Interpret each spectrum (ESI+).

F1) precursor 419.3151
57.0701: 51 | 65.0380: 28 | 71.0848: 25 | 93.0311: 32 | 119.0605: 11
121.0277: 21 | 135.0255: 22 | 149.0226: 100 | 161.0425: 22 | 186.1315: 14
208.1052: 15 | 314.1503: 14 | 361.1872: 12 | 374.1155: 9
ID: Ion C26H43O4+, likely [M+H]+ of C26H42O4; structure open. This scan alone may not settle the call. Confidence 0.87. Elutes at 18.5 min.
Candidates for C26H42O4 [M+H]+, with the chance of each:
  0.20 Diisononyl phthalate, CC(C)CCCCCCOC(=O)c1ccccc1C(=O)OCCCCCCC(C)C
  0.07 Octyl decyl phthalate, CCCCCCCCCCOC(=O)c1ccccc1C(=O)OCCCCCCCC
  0.05 Dinonyl phthalate, CCCCCCCCCOC(=O)c1ccccc1C(=O)OCCCCCCCCC
  0.68 something else
Peaks:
  57.0701 = C4H9+
  65.0380 = C5H5+
  71.0848 = C5H11+
  121.0277 = C7H5O2+
  149.0226 = C8H5O3+

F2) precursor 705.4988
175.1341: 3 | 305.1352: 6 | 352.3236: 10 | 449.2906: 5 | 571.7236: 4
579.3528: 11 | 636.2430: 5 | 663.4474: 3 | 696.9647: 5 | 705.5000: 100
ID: Tentative composition C45H70O4P+. This scan alone may not settle the call. Elutes at 18.4 min.

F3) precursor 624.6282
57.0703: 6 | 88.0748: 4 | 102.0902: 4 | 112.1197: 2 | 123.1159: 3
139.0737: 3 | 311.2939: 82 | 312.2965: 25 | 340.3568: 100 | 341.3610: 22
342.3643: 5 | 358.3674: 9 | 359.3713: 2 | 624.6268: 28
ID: [M+H]+ of C40H81NO3; probably 2-[2-hydroxyethyl(octadecyl)amino]ethyl octadecanoate, CCCCCCCCCCCCCCCCCCN(CCO)CCOC(=O)CCCCCCCCCCCCCCCCC or a near isomer. Likely class: Fatty Acyls. Confidence 0.71. Elutes at 18.5 min.
Candidates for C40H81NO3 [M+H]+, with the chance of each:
  0.71 2-[2-hydroxyethyl(octadecyl)amino]ethyl octadecanoate, CCCCCCCCCCCCCCCCCCN(CCO)CCOC(=O)CCCCCCCCCCCCCCCCC
  0.29 something else
Peaks:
  57.0703 = C4H9+
  102.0902 = C5H12NO+
  311.2939 = C20H39O2+
  340.3568 = C22H46NO+
  358.3674 = C22H48NO2+
  624.6268 = precursor

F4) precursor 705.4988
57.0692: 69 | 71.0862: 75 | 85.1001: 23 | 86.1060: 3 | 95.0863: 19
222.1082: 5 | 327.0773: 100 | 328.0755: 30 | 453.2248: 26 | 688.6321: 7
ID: Tentative composition C45H70O4P+. This scan alone may not settle the call. Confidence 0.70. Elutes at 18.4 min.
Candidates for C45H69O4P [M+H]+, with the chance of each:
  0.05 tris(4-nonylphenyl) phosphate, CCCCCCCCCc1ccc(OP(=O)(Oc2ccc(CCCCCCCCC)cc2)Oc2ccc(CCCCCCCCC)cc2)cc1
  0.05 tris(2-nonylphenyl) phosphate, CCCCCCCCCc1ccccc1OP(=O)(Oc1ccccc1CCCCCCCCC)Oc1ccccc1CCCCCCCCC
  0.90 something else
Peaks:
  57.0692 = C4H9+
  71.0862 = C5H11+
  85.1001 = C6H13+
  95.0863 = C7H11+
  327.0773 = C18H16O4P+

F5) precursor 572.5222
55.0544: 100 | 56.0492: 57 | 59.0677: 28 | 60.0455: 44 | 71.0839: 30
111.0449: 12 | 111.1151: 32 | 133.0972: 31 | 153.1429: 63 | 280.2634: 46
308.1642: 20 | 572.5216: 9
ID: Tentative composition C34H70NO5+. This scan alone may not settle the call. Elutes at 18.5 min.

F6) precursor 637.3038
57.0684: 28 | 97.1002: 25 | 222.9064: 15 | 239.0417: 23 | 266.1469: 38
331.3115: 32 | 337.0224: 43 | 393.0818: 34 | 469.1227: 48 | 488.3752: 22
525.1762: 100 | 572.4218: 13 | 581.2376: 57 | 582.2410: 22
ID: Tentative composition C23H46N6NaO13+. Confidence 0.53. Elutes at 18.5 min.
Candidates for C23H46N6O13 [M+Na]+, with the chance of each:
  0.11 Neomycin, NCC1OC(OC2C(CO)OC(OC3C(O)C(N)CC(N)C3OC3OC(CN)C(O)C(O)C3N)C2O)C(N)C(O)C1O
  0.89 something else
Peaks:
  97.1002 = C7H13+
  525.1762 = C15H30N6NaO13+ loss of C8H16
  581.2376 = C19H38N6NaO13+ loss of C4H8

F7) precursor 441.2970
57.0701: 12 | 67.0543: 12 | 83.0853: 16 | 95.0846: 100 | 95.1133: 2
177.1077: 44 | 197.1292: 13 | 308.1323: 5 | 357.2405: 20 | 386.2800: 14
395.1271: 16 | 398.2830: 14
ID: [M+Na]+ of C26H42O4; probably Diisononyl phthalate, CC(C)CCCCCCOC(=O)c1ccccc1C(=O)OCCCCCCC(C)C or a near isomer. Likely class: Benzene and substituted derivatives. Another ion of the same compound would help confirm this. Confidence 0.77. Elutes at 18.5 min.
Peaks:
  57.0701 = C4H9+
  67.0543 = C5H7+
  83.0853 = C6H11+
  95.0846 = C7H11+

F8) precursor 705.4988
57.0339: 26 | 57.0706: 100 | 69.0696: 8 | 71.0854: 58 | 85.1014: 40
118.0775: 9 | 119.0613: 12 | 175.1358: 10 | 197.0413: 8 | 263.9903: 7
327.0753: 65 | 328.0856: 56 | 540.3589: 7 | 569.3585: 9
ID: Tentative composition C45H70O4P+. This scan alone may not settle the call. Confidence 0.70. Elutes at 18.5 min.
Candidates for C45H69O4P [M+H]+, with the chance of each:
  0.05 tris(4-nonylphenyl) phosphate, CCCCCCCCCc1ccc(OP(=O)(Oc2ccc(CCCCCCCCC)cc2)Oc2ccc(CCCCCCCCC)cc2)cc1
  0.05 tris(2-nonylphenyl) phosphate, CCCCCCCCCc1ccccc1OP(=O)(Oc1ccccc1CCCCCCCCC)Oc1ccccc1CCCCCCCCC
  0.90 something else
Peaks:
  57.0339 = C3H5O+
  57.0706 = C4H9+
  69.0696 = C5H9+
  71.0854 = C5H11+
  85.1014 = C6H13+
  328.0856 = C18H17O4P+•

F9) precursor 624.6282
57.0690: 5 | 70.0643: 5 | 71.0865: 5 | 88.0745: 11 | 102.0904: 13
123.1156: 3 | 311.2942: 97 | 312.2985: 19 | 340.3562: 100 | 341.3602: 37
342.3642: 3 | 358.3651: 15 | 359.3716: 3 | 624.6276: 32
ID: [M+H]+ of C40H81NO3; probably 2-[2-hydroxyethyl(octadecyl)amino]ethyl octadecanoate, CCCCCCCCCCCCCCCCCCN(CCO)CCOC(=O)CCCCCCCCCCCCCCCCC or a near isomer. Likely class: Fatty Acyls. Confidence 0.71. Elutes at 18.5 min.
Candidates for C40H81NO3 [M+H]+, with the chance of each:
  0.71 2-[2-hydroxyethyl(octadecyl)amino]ethyl octadecanoate, CCCCCCCCCCCCCCCCCCN(CCO)CCOC(=O)CCCCCCCCCCCCCCCCC
  0.29 something else
Peaks:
  57.0690 = C4H9+
  70.0643 = C4H8N+
  102.0904 = C5H12NO+
  311.2942 = C20H39O2+
  340.3562 = C22H46NO+
  624.6276 = precursor

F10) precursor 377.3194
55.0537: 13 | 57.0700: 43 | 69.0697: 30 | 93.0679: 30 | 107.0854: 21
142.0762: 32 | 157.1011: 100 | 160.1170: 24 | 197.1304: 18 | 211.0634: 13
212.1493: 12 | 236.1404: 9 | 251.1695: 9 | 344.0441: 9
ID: Fragments with one fitting formula: 157.1011 C12H13+, 107.0854 C8H11+, 69.0697 C5H9+, 57.0700 C4H9+, 55.0537 C4H7+. No confident formula. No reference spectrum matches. Elutes at 18.4 min.

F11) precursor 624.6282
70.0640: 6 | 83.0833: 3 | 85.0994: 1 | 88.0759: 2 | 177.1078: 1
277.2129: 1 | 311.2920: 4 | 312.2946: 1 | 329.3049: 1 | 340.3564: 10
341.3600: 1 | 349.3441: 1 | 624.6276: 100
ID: Tentative composition C40H82NO3+. This scan alone may not settle the call. Confidence 0.78. Elutes at 18.4 min.
Candidates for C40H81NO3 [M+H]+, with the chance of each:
  0.26 2-[2-hydroxyethyl(octadecyl)amino]ethyl octadecanoate, CCCCCCCCCCCCCCCCCCN(CCO)CCOC(=O)CCCCCCCCCCCCCCCCC
  0.74 something else
Peaks:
  70.0640 = C4H8N+
  88.0759 = C4H10NO+
  329.3049 = C20H41O3+
  340.3564 = C22H46NO+
  624.6276 = precursor

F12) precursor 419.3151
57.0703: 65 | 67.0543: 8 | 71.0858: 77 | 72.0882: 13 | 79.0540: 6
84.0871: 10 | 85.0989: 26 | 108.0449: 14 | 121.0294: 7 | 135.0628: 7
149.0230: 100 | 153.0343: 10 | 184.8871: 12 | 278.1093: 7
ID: Ion C26H43O4+, likely [M+H]+ of C26H42O4; structure open. Likely class: Benzene and substituted derivatives. This scan alone may not settle the call. Confidence 0.79. Elutes at 18.4 min.
Candidates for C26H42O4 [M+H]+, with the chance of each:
  0.07 Diisononyl phthalate, CC(C)CCCCCCOC(=O)c1ccccc1C(=O)OCCCCCCC(C)C
  0.05 Octyl decyl phthalate, CCCCCCCCCCOC(=O)c1ccccc1C(=O)OCCCCCCCC
  0.03 CC(C)CCCCCCCCOC(=O)c1ccccc1C(=O)OCCCCC(C)C
  0.03 Dinonyl phthalate, CCCCCCCCCOC(=O)c1ccccc1C(=O)OCCCCCCCCC
  0.82 something else
Peaks:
  57.0703 = C4H9+
  67.0543 = C5H7+
  71.0858 = C5H11+
  79.0540 = C6H7+
  149.0230 = C8H5O3+

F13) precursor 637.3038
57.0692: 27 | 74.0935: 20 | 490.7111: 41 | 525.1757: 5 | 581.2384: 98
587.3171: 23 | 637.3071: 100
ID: Losses from the precursor: C4H8 to 581.2384. Fragments with one fitting formula: 57.0692 C4H9+. No confident formula. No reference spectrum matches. Elutes at 18.5 min.

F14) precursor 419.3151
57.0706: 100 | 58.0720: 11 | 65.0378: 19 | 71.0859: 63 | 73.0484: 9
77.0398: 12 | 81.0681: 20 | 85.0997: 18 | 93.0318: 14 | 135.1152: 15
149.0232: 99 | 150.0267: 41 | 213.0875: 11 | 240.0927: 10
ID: Ion C26H43O4+, likely [M+H]+ of C26H42O4; structure open. Likely class: Benzene and substituted derivatives. This scan alone may not settle the call. Confidence 0.87. Elutes at 18.5 min.
Candidates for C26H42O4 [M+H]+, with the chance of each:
  0.20 Diisononyl phthalate, CC(C)CCCCCCOC(=O)c1ccccc1C(=O)OCCCCCCC(C)C
  0.07 Octyl decyl phthalate, CCCCCCCCCCOC(=O)c1ccccc1C(=O)OCCCCCCCC
  0.05 Dinonyl phthalate, CCCCCCCCCOC(=O)c1ccccc1C(=O)OCCCCCCCCC
  0.68 something else
Peaks:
  57.0706 = C4H9+
  65.0378 = C5H5+
  71.0859 = C5H11+
  149.0232 = C8H5O3+

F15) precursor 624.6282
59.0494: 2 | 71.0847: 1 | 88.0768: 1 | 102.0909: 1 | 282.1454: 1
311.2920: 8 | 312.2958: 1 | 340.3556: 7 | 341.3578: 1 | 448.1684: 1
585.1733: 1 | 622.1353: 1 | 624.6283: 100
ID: Tentative composition C40H82NO3+. Confidence 0.79. Elutes at 18.5 min.
Candidates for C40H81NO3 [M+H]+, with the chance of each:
  0.36 2-[2-hydroxyethyl(octadecyl)amino]ethyl octadecanoate, CCCCCCCCCCCCCCCCCCN(CCO)CCOC(=O)CCCCCCCCCCCCCCCCC
  0.64 something else
Peaks:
  59.0494 = C3H7O+
  71.0847 = C5H11+
  102.0909 = C5H12NO+
  340.3556 = C22H46NO+
  624.6283 = precursor

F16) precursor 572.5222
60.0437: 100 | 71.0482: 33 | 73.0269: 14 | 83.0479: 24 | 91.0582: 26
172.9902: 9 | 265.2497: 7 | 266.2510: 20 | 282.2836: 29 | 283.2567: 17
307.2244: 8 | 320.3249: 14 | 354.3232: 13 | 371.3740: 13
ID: Tentative composition C34H70NO5+. This scan alone may not settle the call. Elutes at 18.4 min.

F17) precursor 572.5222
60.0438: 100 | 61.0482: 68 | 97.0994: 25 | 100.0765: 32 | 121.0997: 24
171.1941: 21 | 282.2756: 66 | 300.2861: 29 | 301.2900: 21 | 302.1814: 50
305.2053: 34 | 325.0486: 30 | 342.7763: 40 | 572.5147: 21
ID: Tentative composition C34H70NO5+. This scan alone may not settle the call. Some main peaks are unassigned, so the spectrum may be mixed. Elutes at 18.5 min.

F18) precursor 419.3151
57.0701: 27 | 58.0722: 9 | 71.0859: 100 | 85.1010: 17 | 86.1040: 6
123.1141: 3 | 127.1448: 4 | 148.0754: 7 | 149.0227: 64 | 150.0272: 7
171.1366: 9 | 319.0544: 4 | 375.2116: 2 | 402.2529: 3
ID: Tentatively Diisononyl phthalate, CC(C)CCCCCCOC(=O)c1ccccc1C(=O)OCCCCCCC(C)C or a related isomer (C26H42O4, [M+H]+). This scan alone may not settle the call. Confidence 0.62. Elutes at 18.5 min.
Candidates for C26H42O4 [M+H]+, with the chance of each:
  0.30 Diisononyl phthalate, CC(C)CCCCCCOC(=O)c1ccccc1C(=O)OCCCCCCC(C)C
  0.04 Bis(3,5,5-trimethylhexyl) phthalate, CC(CCOC(=O)c1ccccc1C(=O)OCCC(C)CC(C)(C)C)CC(C)(C)C
  0.66 something else
Peaks:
  57.0701 = C4H9+
  71.0859 = C5H11+
  85.1010 = C6H13+
  149.0227 = C8H5O3+

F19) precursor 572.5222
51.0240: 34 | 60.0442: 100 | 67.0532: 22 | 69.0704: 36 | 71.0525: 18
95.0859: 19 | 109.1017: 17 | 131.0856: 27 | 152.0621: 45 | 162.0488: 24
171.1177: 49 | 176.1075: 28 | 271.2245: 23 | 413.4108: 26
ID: Tentative composition C34H70NO5+. This scan alone may not settle the call. Confidence 0.73. Elutes at 18.4 min.
Peaks:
  60.0442 = C2H6NO+
  67.0532 = C5H7+
  69.0704 = C5H9+
  95.0859 = C7H11+
  109.1017 = C8H13+
  131.0856 = C10H11+
  176.1075 = C11H14NO+

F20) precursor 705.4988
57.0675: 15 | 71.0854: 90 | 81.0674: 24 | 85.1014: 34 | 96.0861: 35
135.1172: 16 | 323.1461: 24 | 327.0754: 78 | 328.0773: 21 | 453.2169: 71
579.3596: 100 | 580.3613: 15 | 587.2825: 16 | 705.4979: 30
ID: Fragments with one fitting formula: 135.1172 C10H15+, 85.1014 C6H13+, 71.0854 C5H11+. No confident formula. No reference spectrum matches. Elutes at 18.4 min.

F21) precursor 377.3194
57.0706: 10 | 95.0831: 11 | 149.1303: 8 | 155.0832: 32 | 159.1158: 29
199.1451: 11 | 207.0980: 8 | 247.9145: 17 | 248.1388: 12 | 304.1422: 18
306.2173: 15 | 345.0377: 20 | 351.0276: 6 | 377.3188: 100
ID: Fragments with one fitting formula: 159.1158 C12H15+, 57.0706 C4H9+. No confident formula. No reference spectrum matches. Elutes at 18.4 min.

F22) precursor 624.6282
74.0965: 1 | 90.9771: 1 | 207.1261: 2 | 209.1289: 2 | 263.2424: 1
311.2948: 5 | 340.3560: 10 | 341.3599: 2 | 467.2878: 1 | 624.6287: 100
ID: Ion C40H82NO3+, likely [M+H]+ of C40H81NO3; structure open. Likely class: Fatty Acyls. Confidence 0.70. Elutes at 18.5 min.
Candidates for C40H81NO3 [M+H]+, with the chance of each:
  0.14 2-[2-hydroxyethyl(octadecyl)amino]ethyl octadecanoate, CCCCCCCCCCCCCCCCCCN(CCO)CCOC(=O)CCCCCCCCCCCCCCCCC
  0.86 something else
Peaks:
  74.0965 = C4H12N+
  311.2948 = C20H39O2+
  340.3560 = C22H46NO+
  624.6287 = precursor

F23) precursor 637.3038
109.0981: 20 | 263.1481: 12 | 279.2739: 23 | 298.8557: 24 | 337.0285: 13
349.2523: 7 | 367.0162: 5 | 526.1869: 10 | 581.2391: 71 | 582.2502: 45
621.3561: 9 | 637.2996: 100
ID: Tentatively CC(C)c1c(C(=O)Nc2ccccc2)c(-c2ccccc2)c(-c2ccc(F)cc2)n1CCC(O)CC(O)CC(=O)OC(C)(C)C (C37H43FN2O5, [M+Na]+). Confidence 0.68. Elutes at 18.5 min.
Candidates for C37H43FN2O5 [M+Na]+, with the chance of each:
  0.68 CC(C)c1c(C(=O)Nc2ccccc2)c(-c2ccccc2)c(-c2ccc(F)cc2)n1CCC(O)CC(O)CC(=O)OC(C)(C)C
  0.32 something else
Peaks:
  526.1869 = C29H28FN2NaO5+•
  581.2391 = C33H35FN2NaO5+ loss of C4H8
  582.2502 = C33H36FN2NaO5+•
  637.2996 = precursor

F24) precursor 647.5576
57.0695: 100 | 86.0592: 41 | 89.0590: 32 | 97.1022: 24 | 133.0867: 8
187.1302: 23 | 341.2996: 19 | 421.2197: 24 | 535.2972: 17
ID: Tentative composition C39H76NaO5+. Elutes at 18.5 min.

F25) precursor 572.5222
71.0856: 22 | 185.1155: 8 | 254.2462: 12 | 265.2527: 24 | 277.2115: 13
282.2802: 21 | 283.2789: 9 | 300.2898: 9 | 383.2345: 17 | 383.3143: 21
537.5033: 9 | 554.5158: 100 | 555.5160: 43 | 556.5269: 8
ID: Tentative composition C34H70NO5+. Confidence 0.75. Elutes at 18.4 min.
Peaks:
  71.0856 = C5H11+
  254.2462 = C16H32NO+
  265.2527 = C18H33O+
  282.2802 = C18H36NO+
  300.2898 = C18H38NO2+
  554.5158 = C34H68NO4+ loss of H2O

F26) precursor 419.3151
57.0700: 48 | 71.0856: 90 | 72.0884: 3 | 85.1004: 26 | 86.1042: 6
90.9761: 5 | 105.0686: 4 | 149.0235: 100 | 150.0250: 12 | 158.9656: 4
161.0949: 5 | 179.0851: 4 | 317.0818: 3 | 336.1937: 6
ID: Formula candidates: C26H43O4+ (58% of fragment height). Top candidate: [M+H]+ of C26H42O4. If C26H43O4+: assigned ions: 161.0949 C11H13O+, 149.0235 C8H5O3+, 85.1004 C6H13+, 71.0856 C5H11+, 57.0700 C4H9+. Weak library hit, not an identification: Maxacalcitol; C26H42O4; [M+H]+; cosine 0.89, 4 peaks. Elutes at 18.5 min.

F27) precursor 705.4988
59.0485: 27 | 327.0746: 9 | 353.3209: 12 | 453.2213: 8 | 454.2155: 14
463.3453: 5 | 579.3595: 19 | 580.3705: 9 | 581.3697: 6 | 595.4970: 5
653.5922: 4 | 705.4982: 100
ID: Tentative composition C45H70O4P+. This scan alone may not settle the call. Confidence 0.70. Elutes at 18.5 min.
Candidates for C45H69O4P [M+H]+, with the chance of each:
  0.05 tris(4-nonylphenyl) phosphate, CCCCCCCCCc1ccc(OP(=O)(Oc2ccc(CCCCCCCCC)cc2)Oc2ccc(CCCCCCCCC)cc2)cc1
  0.05 tris(2-nonylphenyl) phosphate, CCCCCCCCCc1ccccc1OP(=O)(Oc1ccccc1CCCCCCCCC)Oc1ccccc1CCCCCCCCC
  0.90 something else
Peaks:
  59.0485 = C3H7O+
  353.3209 = C26H41+
  579.3595 = C36H52O4P+ loss of C9H18
  580.3705 = C36H53O4P+•
  705.4982 = precursor

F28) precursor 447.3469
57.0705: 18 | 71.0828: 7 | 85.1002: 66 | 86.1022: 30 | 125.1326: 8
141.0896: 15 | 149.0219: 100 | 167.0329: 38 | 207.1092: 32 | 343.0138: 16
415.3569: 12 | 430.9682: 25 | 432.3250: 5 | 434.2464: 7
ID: Ion C28H47O4+, likely [M+H]+ of C28H46O4; structure open. Elutes at 18.5 min.

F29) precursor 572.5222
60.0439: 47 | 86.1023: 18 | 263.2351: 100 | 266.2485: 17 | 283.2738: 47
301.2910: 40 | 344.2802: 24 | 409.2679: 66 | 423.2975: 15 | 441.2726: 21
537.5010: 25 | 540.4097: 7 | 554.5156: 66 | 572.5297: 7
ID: Tentative composition C34H70NO5+. This scan alone may not settle the call. Confidence 0.72. Elutes at 18.5 min.
Peaks:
  60.0439 = C2H6NO+
  263.2351 = C18H31O+
  266.2485 = C17H32NO+
  344.2802 = C19H38NO4+
  554.5156 = C34H68NO4+ loss of H2O
  572.5297 = precursor

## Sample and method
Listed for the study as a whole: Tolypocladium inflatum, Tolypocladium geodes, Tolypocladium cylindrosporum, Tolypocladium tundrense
Instrument: 6545 Q-TOF LC/MS
Preparation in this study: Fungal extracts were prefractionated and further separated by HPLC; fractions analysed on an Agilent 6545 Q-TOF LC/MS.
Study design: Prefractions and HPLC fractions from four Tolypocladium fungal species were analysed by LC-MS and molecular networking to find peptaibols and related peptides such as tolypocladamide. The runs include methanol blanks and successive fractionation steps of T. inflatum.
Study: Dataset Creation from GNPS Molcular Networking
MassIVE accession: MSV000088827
